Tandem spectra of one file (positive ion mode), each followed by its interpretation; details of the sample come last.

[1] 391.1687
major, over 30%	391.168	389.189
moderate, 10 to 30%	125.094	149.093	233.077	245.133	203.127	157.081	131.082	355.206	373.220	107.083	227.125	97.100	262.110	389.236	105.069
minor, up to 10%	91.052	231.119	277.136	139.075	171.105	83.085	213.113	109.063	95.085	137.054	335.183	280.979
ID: By mass alone: 97.100 C7H13+, 83.085 C6H11+. Elutes at 4.3 min.

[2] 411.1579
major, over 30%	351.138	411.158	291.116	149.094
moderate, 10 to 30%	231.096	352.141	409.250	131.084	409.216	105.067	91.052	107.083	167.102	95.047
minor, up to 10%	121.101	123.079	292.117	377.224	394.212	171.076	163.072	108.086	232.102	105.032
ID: Losses from the precursor: C2H4O2 to 351.138, C6H12O6 to 231.096. Elutes at 4.3 min.

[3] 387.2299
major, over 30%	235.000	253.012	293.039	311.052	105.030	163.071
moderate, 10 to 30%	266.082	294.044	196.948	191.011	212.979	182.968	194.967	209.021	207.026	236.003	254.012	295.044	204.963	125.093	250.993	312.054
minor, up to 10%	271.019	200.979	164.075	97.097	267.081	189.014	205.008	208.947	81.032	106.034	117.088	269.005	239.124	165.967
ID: Reads as calcium adduct ion (CaC18H39N2O2S+). Elutes at 4.5 min.

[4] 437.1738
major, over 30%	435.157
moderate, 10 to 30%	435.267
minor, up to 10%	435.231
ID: Ion formula probably C20H30NaO9+. Some main peaks are unassigned, so the spectrum may be mixed. Elutes at 4.6 min.

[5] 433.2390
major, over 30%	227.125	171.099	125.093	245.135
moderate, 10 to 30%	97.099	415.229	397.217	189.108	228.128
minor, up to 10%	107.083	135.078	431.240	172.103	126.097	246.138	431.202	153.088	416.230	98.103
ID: Ion formula probably C21H37O9+. This scan alone may not settle the call. Some main peaks are unassigned, so the spectrum may be mixed. Elutes at 4.7 min.

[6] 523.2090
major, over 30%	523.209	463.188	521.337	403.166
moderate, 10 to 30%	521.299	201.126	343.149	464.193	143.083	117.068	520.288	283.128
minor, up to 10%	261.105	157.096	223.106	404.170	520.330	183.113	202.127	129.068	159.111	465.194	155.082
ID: Losses from the precursor: C2H4O2 to 463.188, C6H12O6 to 343.149. Elutes at 4.8 min.

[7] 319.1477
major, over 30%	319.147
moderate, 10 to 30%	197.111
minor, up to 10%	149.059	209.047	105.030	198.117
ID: Ranked ion formulas (unconfirmed): C17H20FN2O3+ 0.58. The first would be C17H19FN2O3 as [M+H]+. If C17H20FN2O3+: fragment formulas: 197.111 C10H14FN2O+, 149.059 C9H9O2+, 105.030 C2H5N2O3+. Elutes at 4.9 min.

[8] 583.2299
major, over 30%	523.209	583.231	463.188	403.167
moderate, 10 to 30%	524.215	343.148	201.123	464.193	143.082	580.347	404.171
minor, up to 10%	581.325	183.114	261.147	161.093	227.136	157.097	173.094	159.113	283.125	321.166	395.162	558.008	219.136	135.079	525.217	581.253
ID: Ion formula probably C26H40NaO13+. This scan alone may not settle the call. Some main peaks are unassigned, so the spectrum may be mixed. Elutes at 5.0 min.

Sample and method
Organism: Homo sapiens
Mass spectrometer: maXis
Run details: treatment: after probiotic supplement; clinical group: pregnant; method: C18 RP-UHPLC, positive, Bruker maXis Impact; material: rectal swab
Project: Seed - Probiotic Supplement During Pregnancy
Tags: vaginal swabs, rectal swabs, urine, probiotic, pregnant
